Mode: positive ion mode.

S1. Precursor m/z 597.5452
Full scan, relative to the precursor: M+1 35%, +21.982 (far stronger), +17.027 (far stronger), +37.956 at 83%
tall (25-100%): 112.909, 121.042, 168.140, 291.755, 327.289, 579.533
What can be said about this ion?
Ion formula probably C37H73O5+. Retention time: 9.0 min. Collision energy 23.
Peak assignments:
  579.533: C37H71O4+ loss of H2O
  327.289: C20H39O3+

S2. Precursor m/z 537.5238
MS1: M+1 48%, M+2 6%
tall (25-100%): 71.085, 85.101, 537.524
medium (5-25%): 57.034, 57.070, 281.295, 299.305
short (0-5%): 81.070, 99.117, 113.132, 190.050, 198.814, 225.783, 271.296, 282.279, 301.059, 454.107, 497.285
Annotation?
Ion formula probably C35H69O3+. Retention time: 8.9 min. Collision energy 23.
Peak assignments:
  537.524: precursor
  113.132: C8H17+
  99.117: C7H15+
  85.101: C6H13+
  81.070: C6H9+
  71.085: C5H11+
  57.070: C4H9+
  57.034: C3H5O+

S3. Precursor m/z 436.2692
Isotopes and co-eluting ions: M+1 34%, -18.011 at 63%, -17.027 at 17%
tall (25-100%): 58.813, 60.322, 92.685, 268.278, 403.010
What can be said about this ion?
Ion formula probably C24H38NO6+. A better scan would help confirm this. Much of the strong signal is not assigned to this ion. Retention time: 9.0 min. Collision energy 23.

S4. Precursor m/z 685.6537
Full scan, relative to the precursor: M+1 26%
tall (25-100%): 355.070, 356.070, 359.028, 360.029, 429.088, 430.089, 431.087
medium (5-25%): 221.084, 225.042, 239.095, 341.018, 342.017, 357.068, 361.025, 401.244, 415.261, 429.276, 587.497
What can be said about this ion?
Likely siloxane background ion. Retention time: 9.0 min. Collision energy 23.

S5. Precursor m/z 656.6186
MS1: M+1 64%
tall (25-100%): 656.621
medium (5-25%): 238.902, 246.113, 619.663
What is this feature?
Ion formula probably C40H82NO5+. A better scan would help confirm this. Retention time: 8.9 min. Collision energy 23.

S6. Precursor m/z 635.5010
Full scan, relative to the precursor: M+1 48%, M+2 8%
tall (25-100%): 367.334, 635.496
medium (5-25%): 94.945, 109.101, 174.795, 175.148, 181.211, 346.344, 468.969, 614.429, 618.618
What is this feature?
Composition C37H72KO5+; not identified further. Another ion of the same compound would help confirm this. Retention time: 9.0 min. Collision energy 23.

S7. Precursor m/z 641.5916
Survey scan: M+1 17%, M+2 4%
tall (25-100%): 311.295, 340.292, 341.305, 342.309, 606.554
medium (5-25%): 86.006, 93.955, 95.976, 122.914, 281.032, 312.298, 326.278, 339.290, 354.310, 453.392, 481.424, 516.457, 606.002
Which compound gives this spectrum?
Composition C39H78NO5+; not identified further. The selected precursor is its M+1 isotope peak. Retention time: 9.0 min. Collision energy 23.

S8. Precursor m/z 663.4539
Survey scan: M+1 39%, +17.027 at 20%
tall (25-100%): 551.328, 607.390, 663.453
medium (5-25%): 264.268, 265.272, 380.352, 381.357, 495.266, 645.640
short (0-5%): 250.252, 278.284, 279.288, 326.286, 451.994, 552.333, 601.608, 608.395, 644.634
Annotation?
[M+H]+ of C42H63O4P; best candidate, uncertain: Tris(2,4-di-tert-butylphenyl)phosphate, CC(C)(C)c1ccc(OP(=O)(Oc2ccc(C(C)(C)C)cc2C(C)(C)C)Oc2ccc(C(C)(C)C)cc2C(C)(C)C)c(C(C)(C)C)c1. A better scan would help confirm this. Retention time: 9.1 min. Collision energy 23.
Possible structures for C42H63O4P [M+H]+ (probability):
  Tris(2,4-di-tert-butylphenyl)phosphate, CC(C)(C)c1ccc(OP(=O)(Oc2ccc(C(C)(C)C)cc2C(C)(C)C)Oc2ccc(C(C)(C)C)cc2C(C)(C)C)c(C(C)(C)C)c1, p=55%
  none of these, p=45%
Peak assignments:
  663.453: precursor
  607.390: C38H56O4P+ loss of C4H8
  551.328: C34H48O4P+
  495.266: C30H40O4P+

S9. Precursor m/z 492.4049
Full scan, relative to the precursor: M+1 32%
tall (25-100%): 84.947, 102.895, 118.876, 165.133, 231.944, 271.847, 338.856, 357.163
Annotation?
Ion formula probably C30H54NO4+. A better scan would help confirm this. Much of the strong signal is not assigned to this ion. Retention time: 9.0 min. Collision energy 23.

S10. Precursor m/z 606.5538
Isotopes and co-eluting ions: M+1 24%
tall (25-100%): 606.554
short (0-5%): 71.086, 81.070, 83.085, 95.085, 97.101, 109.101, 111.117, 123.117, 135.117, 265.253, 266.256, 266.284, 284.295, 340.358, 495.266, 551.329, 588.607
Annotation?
Composition C39H73O4+; not identified further. The selected precursor is its M+1 isotope peak. Retention time: 9.1 min. Collision energy 23.

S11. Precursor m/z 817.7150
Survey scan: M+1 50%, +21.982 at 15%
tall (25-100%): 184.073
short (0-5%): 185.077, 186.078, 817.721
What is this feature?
Likely formula C47H97N2O6P ([M+H]+, ion C47H98N2O6P+). Retention time: 9.0 min. Collision energy 23.
Peak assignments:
  817.721: precursor
  184.073: C5H15NO4P+

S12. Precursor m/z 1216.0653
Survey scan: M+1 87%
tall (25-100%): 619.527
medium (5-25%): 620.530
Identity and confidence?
Composition C74H144NaO10+; not identified further. Another ion of the same compound would help confirm this. Much of the strong signal is not assigned to this ion. Retention time: 9.0 min. Collision energy 23.

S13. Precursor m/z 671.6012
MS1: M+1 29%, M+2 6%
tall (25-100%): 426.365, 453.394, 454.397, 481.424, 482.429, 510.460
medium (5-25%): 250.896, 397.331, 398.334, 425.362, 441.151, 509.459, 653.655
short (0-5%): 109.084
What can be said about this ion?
Composition C40H80NO6+; not identified further. The selected precursor is its M+1 isotope peak. Retention time: 9.0 min. Collision energy 23.

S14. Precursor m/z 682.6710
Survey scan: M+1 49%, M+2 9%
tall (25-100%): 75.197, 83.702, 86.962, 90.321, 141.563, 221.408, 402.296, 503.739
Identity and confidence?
Composition C43H88NO4+; not identified further. A better scan would help confirm this. Much of the strong signal is not assigned to this ion. Retention time: 9.1 min. Collision energy 23.

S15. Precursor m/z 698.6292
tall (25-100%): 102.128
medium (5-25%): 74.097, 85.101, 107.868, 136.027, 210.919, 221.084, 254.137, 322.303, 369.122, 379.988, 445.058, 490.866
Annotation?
Ion formula probably C42H84NO6+. A better scan would help confirm this. The spectrum may be mixed. Retention time: 8.9 min. Collision energy 23.
Peak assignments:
  102.128: C6H16N+
  85.101: C6H13+
  74.097: C4H12N+

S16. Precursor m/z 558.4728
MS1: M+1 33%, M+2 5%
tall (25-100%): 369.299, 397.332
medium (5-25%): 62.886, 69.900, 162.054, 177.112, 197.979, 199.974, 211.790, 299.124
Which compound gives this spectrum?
Ion formula probably C32H64NO6+. Retention time: 9.0 min. Collision energy 23.
Peak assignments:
  397.332: C24H45O4+
  369.299: C22H41O4+

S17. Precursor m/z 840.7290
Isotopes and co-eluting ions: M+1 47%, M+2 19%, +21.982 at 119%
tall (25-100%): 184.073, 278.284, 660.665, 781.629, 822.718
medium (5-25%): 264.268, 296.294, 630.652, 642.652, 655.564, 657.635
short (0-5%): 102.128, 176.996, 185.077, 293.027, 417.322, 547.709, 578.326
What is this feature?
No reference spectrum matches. Formula: undetermined. Losses from the precursor: H2O to 822.718, C6H12O6 to 660.665. Retention time: 9.1 min. Collision energy 23.

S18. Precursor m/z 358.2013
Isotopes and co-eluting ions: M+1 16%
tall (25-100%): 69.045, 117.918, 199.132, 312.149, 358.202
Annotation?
Ion formula probably C21H28NO4+. A better scan would help confirm this. Retention time: 9.0 min. Collision energy 23.

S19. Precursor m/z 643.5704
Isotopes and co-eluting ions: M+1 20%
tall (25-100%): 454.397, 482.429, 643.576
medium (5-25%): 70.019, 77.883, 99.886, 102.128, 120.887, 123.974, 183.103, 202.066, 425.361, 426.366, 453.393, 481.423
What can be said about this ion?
Composition C38H76NO6+; not identified further. The selected precursor is its M+1 isotope peak. Retention time: 9.0 min. Collision energy 23.

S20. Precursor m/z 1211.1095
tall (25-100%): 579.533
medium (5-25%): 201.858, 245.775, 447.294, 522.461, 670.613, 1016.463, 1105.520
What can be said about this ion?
Ion formula probably C74H148NO10+. Another ion of the same compound would help confirm this. Much of the strong signal is not assigned to this ion. Retention time: 9.0 min. Collision energy 23.

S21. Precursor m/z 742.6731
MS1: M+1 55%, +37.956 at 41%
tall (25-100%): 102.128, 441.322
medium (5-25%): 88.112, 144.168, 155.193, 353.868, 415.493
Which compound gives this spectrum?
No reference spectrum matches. Formula: undetermined. Retention time: 9.0 min. Collision energy 23.

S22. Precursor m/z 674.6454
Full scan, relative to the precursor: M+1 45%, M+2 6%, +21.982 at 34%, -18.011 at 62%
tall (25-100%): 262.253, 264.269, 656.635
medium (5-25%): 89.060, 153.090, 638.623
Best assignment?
Tentatively the lipid Cer 44:3;O2 (C44H83NO3, [M+H]+). Retention time: 9.1 min. Collision energy 23.
Peak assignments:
  656.635: C44H82NO2+ loss of H2O
  638.623: C44H80NO+ loss of 2 H2O
  264.269: C18H34N+
  262.253: C18H32N+

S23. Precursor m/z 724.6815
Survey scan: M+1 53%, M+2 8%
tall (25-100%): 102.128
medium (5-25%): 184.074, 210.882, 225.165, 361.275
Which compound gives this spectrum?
Ion formula probably C45H90NO5+. Retention time: 9.0 min. Collision energy 23.
Peak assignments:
  361.275: C23H37O3+
  184.074: C9H12O4+•
  102.128: C6H16N+

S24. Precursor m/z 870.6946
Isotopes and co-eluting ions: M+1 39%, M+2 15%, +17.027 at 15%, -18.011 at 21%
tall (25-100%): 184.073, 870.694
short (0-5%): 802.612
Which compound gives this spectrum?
Likely formula C50H96NO8P ([M+H]+, ion C50H97NO8P+). Class: Glycerophospholipids. Retention time: 9.1 min. Collision energy 23.
Peak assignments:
  870.694: precursor
  184.073: C5H15NO4P+

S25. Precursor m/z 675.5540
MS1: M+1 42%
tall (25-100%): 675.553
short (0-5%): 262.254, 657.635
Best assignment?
Composition C40H76NaO6+; not identified further. Another ion of the same compound would help confirm this. Retention time: 9.1 min. Collision energy 23.

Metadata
Organism: Homo sapiens
MS platform: Thermo Orbitrap Exploris 240
This injection: strain: HFF-hTERT fibroblasts; treatment: HCMV infection (TB40/E-GFP); material: cultured fibroblast cells; time: 72 hours post infection; chromatography: Reversed phase; Phenomenex Kinetex C18 (100 x 2.1mm,2.6um)
Dataset: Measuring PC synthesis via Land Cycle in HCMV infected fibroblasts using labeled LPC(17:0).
